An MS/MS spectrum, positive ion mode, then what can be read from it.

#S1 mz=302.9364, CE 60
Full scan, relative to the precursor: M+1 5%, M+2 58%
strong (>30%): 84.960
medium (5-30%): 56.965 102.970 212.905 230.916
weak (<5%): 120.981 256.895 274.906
Likely inorganic or metal-containing ion. Confidence 0.80. RT 785 s.

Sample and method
Sample origin: Cormus domestica
MS platform: Thermo Q Exactive Orbitrap
Run details: extract: ethanol:water 4:1; time: T1 (harvest ripening stage 1); method: positive mode, data-dependent top5 MS2; material: fruit; chromatography: Reversed phase; ACQUITY UPLC BEH C18 (100 x 2.1mm,1.7um)
Project: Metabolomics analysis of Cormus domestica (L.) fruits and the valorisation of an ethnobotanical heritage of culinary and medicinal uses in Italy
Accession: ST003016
